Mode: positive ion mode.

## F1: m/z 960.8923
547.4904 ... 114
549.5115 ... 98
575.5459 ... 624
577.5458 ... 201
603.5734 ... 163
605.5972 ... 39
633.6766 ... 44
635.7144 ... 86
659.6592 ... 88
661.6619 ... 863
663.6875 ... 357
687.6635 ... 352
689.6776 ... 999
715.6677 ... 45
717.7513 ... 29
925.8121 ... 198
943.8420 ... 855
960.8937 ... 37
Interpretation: Ion formula probably C61H118NO6+. Retention 29.4 min.

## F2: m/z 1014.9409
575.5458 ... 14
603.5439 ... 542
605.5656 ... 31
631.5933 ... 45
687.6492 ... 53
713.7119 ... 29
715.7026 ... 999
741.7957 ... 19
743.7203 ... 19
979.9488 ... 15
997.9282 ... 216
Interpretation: Ion formula probably C65H124NO6+. Retention 29.6 min.

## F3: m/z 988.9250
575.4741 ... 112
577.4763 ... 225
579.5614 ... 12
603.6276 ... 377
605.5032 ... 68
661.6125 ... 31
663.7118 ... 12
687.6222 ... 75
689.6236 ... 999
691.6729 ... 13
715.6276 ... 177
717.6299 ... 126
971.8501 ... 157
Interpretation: Ion formula C63H122NO6+; adduct and structure open. Much of the strong signal is not assigned to this ion. Retention 29.8 min.

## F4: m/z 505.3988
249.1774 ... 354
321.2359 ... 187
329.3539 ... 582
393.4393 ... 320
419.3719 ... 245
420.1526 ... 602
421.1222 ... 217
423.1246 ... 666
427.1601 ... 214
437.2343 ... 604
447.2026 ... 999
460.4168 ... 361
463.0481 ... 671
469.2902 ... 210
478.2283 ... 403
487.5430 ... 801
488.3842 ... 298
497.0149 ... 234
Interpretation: Ion formula probably C30H53N2O4+. A better scan would help confirm this. Much of the strong signal is not assigned to this ion. Retention 29.4 min.

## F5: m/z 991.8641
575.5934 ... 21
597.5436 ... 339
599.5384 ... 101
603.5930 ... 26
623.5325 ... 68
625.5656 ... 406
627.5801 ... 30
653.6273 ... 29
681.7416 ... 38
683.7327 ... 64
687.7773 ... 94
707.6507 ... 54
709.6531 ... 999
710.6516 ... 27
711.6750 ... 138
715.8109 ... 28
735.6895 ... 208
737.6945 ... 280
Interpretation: Ion formula C63H116NaO6+; adduct and structure open. A better scan would help confirm this. Retention 29.3 min.

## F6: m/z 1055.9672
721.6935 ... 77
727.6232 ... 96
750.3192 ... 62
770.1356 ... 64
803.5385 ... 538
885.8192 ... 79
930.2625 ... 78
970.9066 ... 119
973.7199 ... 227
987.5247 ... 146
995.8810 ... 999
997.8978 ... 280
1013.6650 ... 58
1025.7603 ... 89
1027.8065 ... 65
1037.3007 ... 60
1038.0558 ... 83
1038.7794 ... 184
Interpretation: Ion formula probably C67H127N2O6+. Another ion of the same compound would help confirm this. Retention 29.7 min.

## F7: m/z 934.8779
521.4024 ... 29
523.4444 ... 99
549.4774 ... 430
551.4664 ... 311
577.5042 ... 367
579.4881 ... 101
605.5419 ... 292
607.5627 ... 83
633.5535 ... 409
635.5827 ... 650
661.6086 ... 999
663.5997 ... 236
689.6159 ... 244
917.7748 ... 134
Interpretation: Ion formula C59H116NO6+; adduct and structure open. Retention 29.3 min.

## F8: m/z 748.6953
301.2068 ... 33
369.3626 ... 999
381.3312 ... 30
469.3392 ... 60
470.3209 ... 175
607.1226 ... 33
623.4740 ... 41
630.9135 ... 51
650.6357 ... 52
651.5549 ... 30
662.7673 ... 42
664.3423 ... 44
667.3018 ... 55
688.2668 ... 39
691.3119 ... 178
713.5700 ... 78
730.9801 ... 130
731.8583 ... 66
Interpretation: Ion formula probably C51H90NO2+. A better scan would help confirm this. Retention 29.5 min.

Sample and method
Source: Homo sapiens
MS platform: LTQ Orbitrap Velos
Sample: strain: Huh7 cell line; method: positive ion mode lipidomics, LC-MS/MS; time: 24 h post infection; treatment: Zika virus infection; material: cultured cells (lipid extract)
Study: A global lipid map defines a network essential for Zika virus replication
Keywords: lipidomics, Zika virus
